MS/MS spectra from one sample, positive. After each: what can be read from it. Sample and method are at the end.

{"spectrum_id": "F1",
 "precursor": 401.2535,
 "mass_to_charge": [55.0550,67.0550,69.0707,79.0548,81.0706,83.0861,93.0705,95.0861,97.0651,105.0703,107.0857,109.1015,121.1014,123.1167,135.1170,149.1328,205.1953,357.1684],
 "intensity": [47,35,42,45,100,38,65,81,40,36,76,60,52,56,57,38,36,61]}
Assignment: C21H37O7+; most likely C21H36O7 as [M+H]+. No structure assigned. Collision energy 27.5.
Fragment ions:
  m/z 55.0550 C4H7+
  m/z 67.0550 C5H7+
  m/z 69.0707 C5H9+
  m/z 79.0548 C6H7+
  m/z 81.0706 C6H9+
  m/z 83.0861 C6H11+
  m/z 93.0705 C7H9+
  m/z 95.0861 C7H11+
  m/z 97.0651 C6H9O+
  m/z 105.0703 C8H9+
  m/z 107.0857 C8H11+
  m/z 109.1015 C8H13+
  m/z 121.1014 C9H13+
  m/z 123.1167 C9H15+
  m/z 135.1170 C10H15+
  m/z 149.1328 C11H17+
  m/z 205.1953 C15H25+

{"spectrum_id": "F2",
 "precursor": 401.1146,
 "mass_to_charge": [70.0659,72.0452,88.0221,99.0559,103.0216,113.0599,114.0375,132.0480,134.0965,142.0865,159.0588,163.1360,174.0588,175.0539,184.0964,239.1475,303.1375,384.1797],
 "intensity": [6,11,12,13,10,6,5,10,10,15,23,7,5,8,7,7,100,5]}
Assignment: [M+H]+ of C13H25N2O8PS; best candidate, uncertain: S-acetylphosphopantotheine, CC(=O)SCCNC(=O)CCNC(=O)C(O)C(C)(C)COP(=O)(O)O. Class: Carboxylic acids and derivatives. Collision energy 27.5.
Possible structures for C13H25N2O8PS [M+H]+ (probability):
  S-acetylphosphopantotheine, CC(=O)SCCNC(=O)CCNC(=O)C(O)C(C)(C)COP(=O)(O)O 0.67
  none of these 0.33
Fragment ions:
  m/z 70.0659 C4H8N+
  m/z 72.0452 C3H6NO+
  m/z 88.0221 C3H6NS+
  m/z 99.0559 C4H7N2O+
  m/z 103.0216 C4H7OS+
  m/z 113.0599 C6H9O2+
  m/z 114.0375 C5H8NS+
  m/z 132.0480 C5H10NOS+
  m/z 134.0965 C9H12N+
  m/z 142.0865 C7H12NO2+
  m/z 159.0588 C6H11N2OS+
  m/z 174.0588 C7H12NO2S+
  m/z 175.0539 C6H11N2O2S+
  m/z 184.0964 C9H14NO3+
  m/z 303.1375 C13H23N2O4S+ (H3PO4 lost)

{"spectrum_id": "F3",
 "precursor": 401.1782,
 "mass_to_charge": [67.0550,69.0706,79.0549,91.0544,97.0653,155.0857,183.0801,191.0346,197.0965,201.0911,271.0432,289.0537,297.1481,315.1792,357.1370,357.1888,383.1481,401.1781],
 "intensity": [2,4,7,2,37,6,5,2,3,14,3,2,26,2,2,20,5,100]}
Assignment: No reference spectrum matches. Formula: undetermined. Neutral losses: CO2 to 357.1888. By mass alone: 155.0857 C12H11+, 97.0653 C6H9O+, 79.0549 C6H7+. Collision energy 27.5.

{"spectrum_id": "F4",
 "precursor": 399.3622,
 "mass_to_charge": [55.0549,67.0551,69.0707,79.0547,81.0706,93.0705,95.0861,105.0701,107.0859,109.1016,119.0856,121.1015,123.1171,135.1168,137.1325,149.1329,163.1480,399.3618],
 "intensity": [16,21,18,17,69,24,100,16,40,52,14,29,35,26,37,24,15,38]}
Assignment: C28H47O+; most likely C28H46O as [M+H]+. No structure assigned. Collision energy 27.5.
Fragment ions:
  m/z 55.0549 C4H7+
  m/z 67.0551 C5H7+
  m/z 69.0707 C5H9+
  m/z 79.0547 C6H7+
  m/z 81.0706 C6H9+
  m/z 93.0705 C7H9+
  m/z 95.0861 C7H11+
  m/z 105.0701 C8H9+
  m/z 107.0859 C8H11+
  m/z 109.1016 C8H13+
  m/z 119.0856 C9H11+
  m/z 121.1015 C9H13+
  m/z 123.1171 C9H15+
  m/z 135.1168 C10H15+
  m/z 137.1325 C10H17+
  m/z 149.1329 C11H17+
  m/z 163.1480 C12H19+
  m/z 399.3618 C28H47O+ precursor

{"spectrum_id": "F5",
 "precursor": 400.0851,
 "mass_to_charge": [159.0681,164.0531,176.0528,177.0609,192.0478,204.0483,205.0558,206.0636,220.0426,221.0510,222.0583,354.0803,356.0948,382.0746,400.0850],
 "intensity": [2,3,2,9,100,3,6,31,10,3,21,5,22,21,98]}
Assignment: C20H18NO6S+; most likely C20H17NO6S as [M+H]+. No structure assigned. Collision energy 27.5.
Fragment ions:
  m/z 192.0478 C10H10NOS+
  m/z 206.0636 C11H12NOS+
  m/z 220.0426 C11H10NO2S+
  m/z 222.0583 C11H12NO2S+
  m/z 354.0803 C19H16NO4S+ (CH2O2 lost)
  m/z 356.0948 C19H18NO4S+ (CO2 lost)
  m/z 382.0746 C20H16NO5S+ (H2O lost)
  m/z 400.0850 C20H18NO6S+ precursor

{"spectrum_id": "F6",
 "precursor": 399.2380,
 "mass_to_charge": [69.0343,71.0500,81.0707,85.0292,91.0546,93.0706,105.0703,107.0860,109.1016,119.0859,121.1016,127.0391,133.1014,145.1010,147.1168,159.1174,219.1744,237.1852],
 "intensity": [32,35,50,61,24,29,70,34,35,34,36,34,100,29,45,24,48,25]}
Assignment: C21H35O7+; most likely C21H34O7 as [M+H]+. No structure assigned. Collision energy 27.5.
Fragment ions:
  m/z 69.0343 C4H5O+
  m/z 71.0500 C4H7O+
  m/z 81.0707 C6H9+
  m/z 85.0292 C4H5O2+
  m/z 91.0546 C7H7+
  m/z 93.0706 C7H9+
  m/z 105.0703 C8H9+
  m/z 107.0860 C8H11+
  m/z 109.1016 C8H13+
  m/z 119.0859 C9H11+
  m/z 121.1016 C9H13+
  m/z 127.0391 C6H7O3+
  m/z 133.1014 C10H13+
  m/z 145.1010 C11H13+
  m/z 147.1168 C11H15+
  m/z 159.1174 C12H15+
  m/z 219.1744 C15H23O+
  m/z 237.1852 C15H25O2+

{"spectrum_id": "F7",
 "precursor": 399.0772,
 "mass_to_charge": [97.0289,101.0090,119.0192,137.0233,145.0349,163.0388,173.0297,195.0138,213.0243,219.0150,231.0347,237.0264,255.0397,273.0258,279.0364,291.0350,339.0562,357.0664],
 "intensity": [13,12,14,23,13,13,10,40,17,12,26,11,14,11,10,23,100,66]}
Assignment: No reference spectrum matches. Formula: undetermined. Neutral losses: C2H2O to 357.0664, C2H4O2 to 339.0562, C6H12O6 to 219.0150. By mass alone: 137.0233 C7H5O3+, 97.0289 C5H5O2+. Collision energy 27.5.

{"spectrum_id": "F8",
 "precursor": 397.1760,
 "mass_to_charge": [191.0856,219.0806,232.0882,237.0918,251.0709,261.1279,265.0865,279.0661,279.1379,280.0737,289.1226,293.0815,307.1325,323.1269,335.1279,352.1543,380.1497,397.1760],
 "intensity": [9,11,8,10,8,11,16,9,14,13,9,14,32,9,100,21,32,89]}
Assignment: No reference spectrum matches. Formula: undetermined. Neutral losses: NH3 to 380.1497, CH3NO to 352.1543. Collision energy 27.5.

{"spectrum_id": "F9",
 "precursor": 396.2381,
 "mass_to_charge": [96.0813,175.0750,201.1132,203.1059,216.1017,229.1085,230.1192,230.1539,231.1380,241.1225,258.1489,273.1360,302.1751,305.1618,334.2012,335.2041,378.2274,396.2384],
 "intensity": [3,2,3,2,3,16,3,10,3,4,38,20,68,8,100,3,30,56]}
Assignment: C21H34NO6+; most likely C21H33NO6 as [M+H]+. No structure assigned. Collision energy 27.5.
Fragment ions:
  m/z 229.1085 C11H17O5+
  m/z 230.1539 C15H20NO+
  m/z 302.1751 C18H24NO3+ (C3H10O3 lost)
  m/z 334.2012 C19H28NO4+ (C2H6O2 lost)
  m/z 378.2274 C21H32NO5+ (H2O lost)
  m/z 396.2384 C21H34NO6+ precursor

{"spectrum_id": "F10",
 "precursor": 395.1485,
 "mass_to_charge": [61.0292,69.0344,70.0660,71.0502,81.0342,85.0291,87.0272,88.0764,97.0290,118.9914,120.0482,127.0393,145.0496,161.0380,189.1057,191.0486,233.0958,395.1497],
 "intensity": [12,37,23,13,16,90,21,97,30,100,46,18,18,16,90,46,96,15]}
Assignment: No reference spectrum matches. Ranked ion formulas (unconfirmed): C15H27N2O8S+ (score 0.50, explains 78%). Under C15H27N2O8S+: assigned ions: 233.0958 C9H17N2O3S+, 189.1057 C8H17N2OS+, 145.0496 C6H9O4+, 127.0393 C6H7O3+, 120.0482 C4H10NOS+, 118.9914 C2H3N2O2S+, 97.0290 C5H5O2+, 88.0764 C4H10NO+, 87.0272 C4H7S+, 85.0291 C4H5O2+, 81.0342 C5H5O+, 71.0502 C4H7O+, 70.0660 C4H8N+, 69.0344 C4H5O+, 61.0292 C2H5O2+. Neutral losses: C6H10O5 to 233.0958. Collision energy 27.5.

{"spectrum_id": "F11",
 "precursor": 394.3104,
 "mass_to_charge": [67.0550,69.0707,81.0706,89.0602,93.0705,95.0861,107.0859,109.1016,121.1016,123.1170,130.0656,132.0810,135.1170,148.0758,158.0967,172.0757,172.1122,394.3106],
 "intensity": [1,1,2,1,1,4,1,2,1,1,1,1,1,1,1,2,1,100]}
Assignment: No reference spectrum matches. Formula: undetermined. By mass alone: 172.1122 C12H14N+, 172.0757 C11H10NO+, 158.0967 C11H12N+, 135.1170 C10H15+, 132.0810 C9H10N+, 130.0656 C9H8N+, 123.1170 C9H15+, 121.1016 C9H13+, 109.1016 C8H13+, 107.0859 C8H11+, 95.0861 C7H11+, 93.0705 C7H9+, 89.0602 C4H9O2+. Collision energy 27.5.

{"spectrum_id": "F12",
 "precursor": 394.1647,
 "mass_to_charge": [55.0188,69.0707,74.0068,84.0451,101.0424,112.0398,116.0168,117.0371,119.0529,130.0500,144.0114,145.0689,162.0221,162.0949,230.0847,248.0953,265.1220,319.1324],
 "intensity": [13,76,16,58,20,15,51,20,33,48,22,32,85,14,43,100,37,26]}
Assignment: [M+H]+ of C15H27N3O7S; a weak lead is NC(CCC(=O)NC(CSCCCCCO)C(=O)NCC(=O)O)C(=O)O or something close to it. Class: Carboxylic acids and derivatives. Collision energy 27.5.
Possible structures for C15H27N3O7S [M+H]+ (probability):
  NC(CCC(=O)NC(CSCCCCCO)C(=O)NCC(=O)O)C(=O)O 0.11
  CCCC(O)CSCC(NC(=O)CCC(N)C(=O)O)C(=O)NCC(=O)O 0.06
  none of these 0.83
Fragment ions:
  m/z 55.0188 C3H3O+
  m/z 69.0707 C5H9+
  m/z 74.0068 C2H4NS+
  m/z 84.0451 C4H6NO+
  m/z 101.0424 C5H9S+
  m/z 112.0398 C5H6NO2+
  m/z 116.0168 C4H6NOS+
  m/z 117.0371 C5H9OS+
  m/z 119.0529 C5H11OS+
  m/z 130.0500 C5H8NO3+
  m/z 144.0114 C5H6NO2S+
  m/z 145.0689 C7H13OS+
  m/z 162.0221 C5H8NO3S+
  m/z 162.0949 C7H16NOS+
  m/z 230.0847 C10H16NO3S+
  m/z 248.0953 C10H18NO4S+
  m/z 265.1220 C10H21N2O4S+
  m/z 319.1324 C13H23N2O5S+ (C2H5NO2 lost)

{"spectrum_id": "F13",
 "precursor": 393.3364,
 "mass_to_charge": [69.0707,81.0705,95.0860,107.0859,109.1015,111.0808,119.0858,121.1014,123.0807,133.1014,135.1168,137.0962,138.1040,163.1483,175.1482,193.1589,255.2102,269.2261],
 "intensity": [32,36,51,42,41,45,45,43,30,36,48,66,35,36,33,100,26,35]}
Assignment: Ion formula probably C25H45O3+. Collision energy 27.5.
Fragment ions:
  m/z 69.0707 C5H9+
  m/z 81.0705 C6H9+
  m/z 95.0860 C7H11+
  m/z 107.0859 C8H11+
  m/z 109.1015 C8H13+
  m/z 111.0808 C7H11O+
  m/z 119.0858 C9H11+
  m/z 121.1014 C9H13+
  m/z 123.0807 C8H11O+
  m/z 133.1014 C10H13+
  m/z 135.1168 C10H15+
  m/z 137.0962 C9H13O+
  m/z 163.1483 C12H19+
  m/z 175.1482 C13H19+
  m/z 193.1589 C13H21O+

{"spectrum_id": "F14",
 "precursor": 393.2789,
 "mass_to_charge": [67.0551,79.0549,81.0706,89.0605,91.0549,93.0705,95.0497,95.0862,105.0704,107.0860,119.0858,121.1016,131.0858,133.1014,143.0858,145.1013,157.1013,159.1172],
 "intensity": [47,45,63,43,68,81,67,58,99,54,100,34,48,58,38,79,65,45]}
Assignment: C27H37O2+; most likely C27H36O2 as [M+H]+. No structure assigned. Class: Prenol lipids. Collision energy 27.5.
Possible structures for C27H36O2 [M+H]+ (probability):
  3-hydroxy-10'-apo-alpha-carotenal, CC(C=CC=O)=CC=CC=C(C)C=CC=C(C)C=CC1C(C)=CC(O)CC1(C)C 0.37
  none of these 0.63
Fragment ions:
  m/z 67.0551 C5H7+
  m/z 79.0549 C6H7+
  m/z 81.0706 C6H9+
  m/z 91.0549 C7H7+
  m/z 93.0705 C7H9+
  m/z 95.0497 C6H7O+
  m/z 95.0862 C7H11+
  m/z 105.0704 C8H9+
  m/z 107.0860 C8H11+
  m/z 119.0858 C9H11+
  m/z 121.1016 C9H13+
  m/z 131.0858 C10H11+
  m/z 133.1014 C10H13+
  m/z 143.0858 C11H11+
  m/z 145.1013 C11H13+
  m/z 157.1013 C12H13+
  m/z 159.1172 C12H15+

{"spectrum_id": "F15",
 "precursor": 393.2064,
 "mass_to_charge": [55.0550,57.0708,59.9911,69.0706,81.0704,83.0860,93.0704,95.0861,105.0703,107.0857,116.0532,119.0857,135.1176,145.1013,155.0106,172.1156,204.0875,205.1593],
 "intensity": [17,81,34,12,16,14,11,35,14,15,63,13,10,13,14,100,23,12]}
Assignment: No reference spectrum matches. Formula: undetermined. By mass alone: 145.1013 C11H13+, 135.1176 C10H15+, 119.0857 C9H11+, 107.0857 C8H11+, 105.0703 C8H9+, 95.0861 C7H11+, 93.0704 C7H9+, 83.0860 C6H11+, 81.0704 C6H9+. Collision energy 27.5.

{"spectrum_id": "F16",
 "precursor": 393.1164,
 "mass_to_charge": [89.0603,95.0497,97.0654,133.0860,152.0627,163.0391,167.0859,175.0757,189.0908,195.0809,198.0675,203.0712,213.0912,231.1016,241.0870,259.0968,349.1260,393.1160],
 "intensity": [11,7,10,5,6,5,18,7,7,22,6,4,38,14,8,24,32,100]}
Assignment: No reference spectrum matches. Ranked ion formulas (unconfirmed): C17H22NaO9+ (score 0.10, explains 90%). By mass alone: 133.0860 C6H13O3+, 97.0654 C6H9O+, 95.0497 C6H7O+, 89.0603 C4H9O2+. Collision energy 27.5.

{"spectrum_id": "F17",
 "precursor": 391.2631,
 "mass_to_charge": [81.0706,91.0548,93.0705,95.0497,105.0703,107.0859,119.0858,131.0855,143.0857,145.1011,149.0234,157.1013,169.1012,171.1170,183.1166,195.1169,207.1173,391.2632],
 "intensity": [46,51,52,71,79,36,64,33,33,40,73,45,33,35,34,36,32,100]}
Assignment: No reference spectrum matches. Ranked ion formulas (unconfirmed): C19H39N2O4S+ (score 0.11, explains 96%). By mass alone: 171.1170 C13H15+, 169.1012 C13H13+, 157.1013 C12H13+, 149.0234 C8H5O3+, 145.1011 C11H13+, 143.0857 C11H11+, 131.0855 C10H11+, 119.0858 C9H11+, 107.0859 C8H11+, 105.0703 C8H9+, 95.0497 C6H7O+, 93.0705 C7H9+, 91.0548 C7H7+, 81.0706 C6H9+. Collision energy 27.5.

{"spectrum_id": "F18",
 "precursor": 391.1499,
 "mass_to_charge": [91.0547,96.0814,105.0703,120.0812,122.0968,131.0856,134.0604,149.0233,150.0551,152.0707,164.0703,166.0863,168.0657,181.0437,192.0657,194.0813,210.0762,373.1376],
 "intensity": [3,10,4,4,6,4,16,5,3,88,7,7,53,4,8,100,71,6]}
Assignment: C19H23N2O7+; most likely C19H22N2O7 as [M+H]+. No structure assigned. Collision energy 27.5.
Fragment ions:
  m/z 96.0814 C6H10N+
  m/z 122.0968 C8H12N+
  m/z 134.0604 C8H8NO+
  m/z 149.0233 C8H5O3+
  m/z 152.0707 C8H10NO2+
  m/z 164.0703 C9H10NO2+
  m/z 166.0863 C9H12NO2+
  m/z 168.0657 C8H10NO3+
  m/z 192.0657 C10H10NO3+
  m/z 194.0813 C10H12NO3+
  m/z 210.0762 C10H12NO4+

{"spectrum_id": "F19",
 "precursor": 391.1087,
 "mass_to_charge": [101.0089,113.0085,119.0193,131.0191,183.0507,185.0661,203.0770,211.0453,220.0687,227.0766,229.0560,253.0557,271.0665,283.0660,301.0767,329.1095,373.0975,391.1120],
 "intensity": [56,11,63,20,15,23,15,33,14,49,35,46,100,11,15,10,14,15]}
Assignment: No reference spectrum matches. Formula: undetermined. Neutral losses: C6H10O5 to 229.0560, C6H12O6 to 211.0453. Collision energy 27.5.

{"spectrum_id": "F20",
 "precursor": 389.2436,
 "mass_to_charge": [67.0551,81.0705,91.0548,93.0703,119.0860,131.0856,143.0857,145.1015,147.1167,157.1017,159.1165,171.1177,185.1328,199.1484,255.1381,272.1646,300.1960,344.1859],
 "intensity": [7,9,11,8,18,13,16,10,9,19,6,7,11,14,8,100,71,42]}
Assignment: C22H33N2O4+; most likely C22H32N2O4 as [M+H]+. No structure assigned. Collision energy 27.5.
Fragment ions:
  m/z 67.0551 C5H7+
  m/z 81.0705 C6H9+
  m/z 91.0548 C7H7+
  m/z 93.0703 C7H9+
  m/z 119.0860 C9H11+
  m/z 131.0856 C10H11+
  m/z 143.0857 C11H11+
  m/z 145.1015 C11H13+
  m/z 147.1167 C11H15+
  m/z 157.1017 C12H13+
  m/z 159.1165 C12H15+
  m/z 171.1177 C13H15+
  m/z 185.1328 C14H17+
  m/z 199.1484 C15H19+
  m/z 255.1381 C17H19O2+
  m/z 272.1646 C17H22NO2+
  m/z 300.1960 C19H26NO2+ (C3H7NO2 lost)
  m/z 344.1859 C20H26NO4+ (C2H7N lost)

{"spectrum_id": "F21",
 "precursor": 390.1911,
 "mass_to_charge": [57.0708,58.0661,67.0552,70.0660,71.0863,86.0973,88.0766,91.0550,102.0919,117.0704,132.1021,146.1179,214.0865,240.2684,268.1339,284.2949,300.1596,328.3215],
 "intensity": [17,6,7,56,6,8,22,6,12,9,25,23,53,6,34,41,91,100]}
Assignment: C21H28NO6+; most likely C21H27NO6 as [M+H]+. No structure assigned. Collision energy 27.5.
Fragment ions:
  m/z 57.0708 C4H9+
  m/z 58.0661 C3H8N+
  m/z 67.0552 C5H7+
  m/z 70.0660 C4H8N+
  m/z 71.0863 C5H11+
  m/z 86.0973 C5H12N+
  m/z 88.0766 C4H10NO+
  m/z 91.0550 C7H7+
  m/z 102.0919 C5H12NO+
  m/z 117.0704 C9H9+
  m/z 132.1021 C6H14NO2+
  m/z 146.1179 C7H16NO2+
  m/z 214.0865 C13H12NO2+
  m/z 268.1339 C17H18NO2+
  m/z 300.1596 C18H22NO3+ (C3H6O3 lost)

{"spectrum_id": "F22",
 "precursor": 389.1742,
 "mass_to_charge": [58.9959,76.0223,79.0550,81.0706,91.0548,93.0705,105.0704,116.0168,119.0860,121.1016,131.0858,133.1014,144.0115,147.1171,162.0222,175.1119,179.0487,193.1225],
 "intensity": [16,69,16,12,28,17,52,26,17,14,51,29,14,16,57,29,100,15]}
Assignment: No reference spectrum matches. Formula: undetermined. By mass alone: 147.1171 C11H15+, 133.1014 C10H13+, 131.0858 C10H11+, 121.1016 C9H13+, 119.0860 C9H11+, 105.0704 C8H9+, 93.0705 C7H9+, 91.0548 C7H7+. Collision energy 27.5.

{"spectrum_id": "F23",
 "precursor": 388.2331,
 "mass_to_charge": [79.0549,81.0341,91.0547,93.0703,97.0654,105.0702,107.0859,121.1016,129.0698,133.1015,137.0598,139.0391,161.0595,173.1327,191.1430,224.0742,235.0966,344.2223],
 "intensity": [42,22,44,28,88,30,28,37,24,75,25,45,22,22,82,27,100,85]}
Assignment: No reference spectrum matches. Formula: undetermined. By mass alone: 173.1327 C13H17+, 139.0391 C7H7O3+, 133.1015 C10H13+, 129.0698 C10H9+, 121.1016 C9H13+, 107.0859 C8H11+, 105.0702 C8H9+, 97.0654 C6H9O+, 93.0703 C7H9+, 91.0547 C7H7+, 81.0341 C5H5O+, 79.0549 C6H7+. Collision energy 27.5.

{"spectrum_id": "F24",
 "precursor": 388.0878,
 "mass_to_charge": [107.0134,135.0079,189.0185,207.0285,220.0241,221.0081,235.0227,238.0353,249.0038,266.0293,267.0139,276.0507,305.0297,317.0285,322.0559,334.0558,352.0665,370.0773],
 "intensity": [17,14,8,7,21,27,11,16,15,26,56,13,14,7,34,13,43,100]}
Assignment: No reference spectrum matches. Formula: undetermined. Neutral losses: H2O to 370.0773, 2 H2O to 352.0665, 3 H2O to 334.0558. Collision energy 27.5.

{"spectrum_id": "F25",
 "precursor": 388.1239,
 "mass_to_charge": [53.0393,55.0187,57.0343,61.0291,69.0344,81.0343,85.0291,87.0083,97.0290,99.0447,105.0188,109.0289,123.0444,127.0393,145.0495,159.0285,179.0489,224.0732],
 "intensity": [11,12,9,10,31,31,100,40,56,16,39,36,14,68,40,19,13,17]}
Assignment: C16H22NO10+; most likely C16H18O10 as [M+NH4]+. No structure assigned. Collision energy 27.5.
Possible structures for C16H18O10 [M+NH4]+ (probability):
  O=C(O)CC(=O)OCC1OC(OC(=O)c2ccccc2)C(O)C(O)C1O (in silico) 0.15
  O=Cc1ccccc1OC1OC(COC(=O)CC(=O)O)C(O)C(O)C1O (in silico) 0.03
  none of these 0.82
Fragment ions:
  m/z 53.0393 C4H5+
  m/z 55.0187 C3H3O+
  m/z 57.0343 C3H5O+
  m/z 61.0291 C2H5O2+
  m/z 69.0344 C4H5O+
  m/z 81.0343 C5H5O+
  m/z 85.0291 C4H5O2+
  m/z 87.0083 C3H3O3+
  m/z 97.0290 C5H5O2+
  m/z 99.0447 C5H7O2+
  m/z 105.0188 C3H5O4+
  m/z 109.0289 C6H5O2+
  m/z 123.0444 C7H7O2+
  m/z 127.0393 C6H7O3+
  m/z 145.0495 C6H9O4+
  m/z 159.0285 C6H7O5+
  m/z 179.0489 C13H7O+

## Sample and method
Study organism: Adiantum capillus-veneris
MS platform: Q Exactive
Dataset: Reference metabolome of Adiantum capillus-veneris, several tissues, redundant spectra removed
